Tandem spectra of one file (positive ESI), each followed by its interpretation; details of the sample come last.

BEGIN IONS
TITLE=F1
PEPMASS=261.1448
70.066 33
84.045 49 C4H6NO+
84.082 999 C5H10N+
86.097 229 C5H12N+
130.050 38
132.102 150 C6H14NO2+
198.113 41 C10H16NO3+ (loss of CH5NO2)
244.118 31
END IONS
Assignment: [M+H]+ of C11H20N2O5; best candidate, uncertain: 6-amino-2-(4-carboxybutanoylamino)hexanoic acid, NCCCCC(NC(=O)CCCC(=O)O)C(=O)O. (p = 0.51). Elutes at 602 s.
Possible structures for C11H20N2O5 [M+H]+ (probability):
- 6-amino-2-(4-carboxybutanoylamino)hexanoic acid, NCCCCC(NC(=O)CCCC(=O)O)C(=O)O 51%
- 2-amino-6-(4-carboxybutanoylamino)hexanoic acid, NC(CCCCNC(=O)CCCC(=O)O)C(=O)O 4%
- none of these 45%

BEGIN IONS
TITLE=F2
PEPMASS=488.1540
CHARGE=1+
70.066 394 C4H8N+
72.082 185 C4H10N+
84.045 139 C4H6NO+
84.082 268 C5H10N+
86.097 637 C5H12N+
102.056 102 C4H8NO2+
110.072 108 C5H8N3+
114.067 58 C4H8N3O+
116.071 221 C5H10NO2+
129.066 112 C5H9N2O2+
129.103 107 C6H13N2O+
130.087 80 C6H12NO2+
147.077 62 C5H11N2O3+
156.077 78 C6H10N3O2+
194.068 111
240.099 142 C10H14N3O4+
258.109 74 C10H16N3O5+
313.105 288
331.116 999
341.100 90
359.111 683 C15H15N6O5+
442.149 115 C19H20N7O6+ (loss of CH2O2)
END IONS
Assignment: Best ion formula, uncertain: C20H22N7O8+. (p = 0.59). Elutes at 601 s.

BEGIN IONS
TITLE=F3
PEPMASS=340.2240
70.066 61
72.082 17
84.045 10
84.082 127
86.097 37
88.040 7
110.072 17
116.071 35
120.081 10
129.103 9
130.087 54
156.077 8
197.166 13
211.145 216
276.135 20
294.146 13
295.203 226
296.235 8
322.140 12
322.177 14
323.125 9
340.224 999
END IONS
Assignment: Neutral losses: CH3NO to 295.203. Formula candidates: C17H30N3O4+ (score 0.70, explains 84%). Top candidate: [M+H]+ of C17H29N3O4. Assuming C17H30N3O4+: assigned ions: 295.203 C16H27N2O3+, 211.145 C11H19N2O2+, 197.166 C11H21N2O+, 130.087 C6H12NO2+, 120.081 C8H10N+, 116.071 C5H10NO2+, 110.072 C5H8N3+, 86.097 C5H12N+, 84.082 C5H10N+, 84.045 C4H6NO+, 72.082 C4H10N+, 70.066 C4H8N+. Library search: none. Elutes at 600 s.

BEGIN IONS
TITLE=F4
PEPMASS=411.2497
70.066 683 C4H8N+
72.082 292 C4H10N+
84.082 526 C5H10N+
86.097 363 C5H12N+
110.072 202
116.071 345 C5H10NO2+
126.055 126 C6H8NO2+
129.103 262 C6H13N2O+
130.087 157 C6H12NO2+
134.097 999 C9H12N+
156.077 194
173.093 221 C7H13N2O3+
178.087 282 C10H12NO2+
197.129 176 C10H17N2O2+
201.124 150 C9H17N2O3+
217.156 147 C10H21N2O3+
221.129 164 C12H17N2O2+
239.140 195 C12H19N2O3+
247.134 142 C15H19O3+
283.130 201 C13H19N2O5+
314.209 628
393.241 153 C21H33N2O5+ (loss of H2O)
END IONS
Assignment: Best ion formula, uncertain: C21H35N2O6+. (p = 0.77). Elutes at 599 s.

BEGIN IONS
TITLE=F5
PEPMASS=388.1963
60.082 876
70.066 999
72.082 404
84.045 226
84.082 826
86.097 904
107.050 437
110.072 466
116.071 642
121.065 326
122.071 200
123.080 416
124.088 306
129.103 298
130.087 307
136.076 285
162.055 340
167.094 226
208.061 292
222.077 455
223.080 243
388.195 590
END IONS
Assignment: Best ion formula, uncertain: C21H27N2O5+. The selected precursor is its M+1 isotope peak. (p = 0.65). Elutes at 600 s.

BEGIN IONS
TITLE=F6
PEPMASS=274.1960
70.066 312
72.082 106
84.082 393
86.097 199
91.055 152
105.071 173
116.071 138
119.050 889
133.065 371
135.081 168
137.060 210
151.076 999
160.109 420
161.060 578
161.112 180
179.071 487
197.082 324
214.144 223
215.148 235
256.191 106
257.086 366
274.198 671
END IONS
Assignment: C12H25N4O3+; most likely C12H24N4O3 as [M+H]+. No structure assigned. The selected precursor is its M+1 isotope peak. (p = 0.73). Elutes at 601 s.

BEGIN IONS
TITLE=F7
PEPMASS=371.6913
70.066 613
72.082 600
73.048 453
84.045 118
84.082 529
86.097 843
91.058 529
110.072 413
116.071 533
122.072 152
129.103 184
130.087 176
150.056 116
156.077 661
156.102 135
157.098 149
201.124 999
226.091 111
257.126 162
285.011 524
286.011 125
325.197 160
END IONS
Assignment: Small ions: 156.102 C8H14NO2+, 156.077 C6H10N3O2+, 130.087 C6H12NO2+, 129.103 C6H13N2O+, 122.072 C6H8N3+, 116.071 C5H10NO2+, 110.072 C5H8N3+, 86.097 C5H12N+, 84.082 C5H10N+, 84.045 C4H6NO+, 72.082 C4H10N+, 70.066 C4H8N+. No confident formula. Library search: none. Elutes at 601 s.

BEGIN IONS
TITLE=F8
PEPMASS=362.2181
60.082 139 C3H10N+
70.066 250 C4H8N+
72.082 105 C4H10N+
84.045 57 C4H6NO+
84.082 258 C5H10N+
85.029 204 C4H5O2+
86.097 195 C5H12N+
95.086 138 C7H11+
110.072 72
116.071 147 C5H10NO2+
129.103 103
130.087 78 C6H12NO2+
137.097 97 C9H13O+
139.076 66 C8H11O2+
155.107 95 C9H15O2+
165.092 423 C10H13O2+
183.102 172 C10H15O3+
189.124 102
201.113 175 C10H17O4+
239.129 366
285.134 61 C14H21O6+ (loss of C3H11NO)
362.217 999 C17H32NO7+ precursor
END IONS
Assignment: Likely the lipid CAR 10:1;O3 (C17H31NO7, [M+H]+). (p = 0.86). Elutes at 602 s.

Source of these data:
Species: Mus musculus
Instrument: Q-Exactive
Study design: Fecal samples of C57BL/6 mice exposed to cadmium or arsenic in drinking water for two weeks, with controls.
Run details: time: 2 weeks exposure; strain: C57BL/6; medium: drinking water; material: feces; method: nanoLC Q-Exactive positive DDA
Dataset: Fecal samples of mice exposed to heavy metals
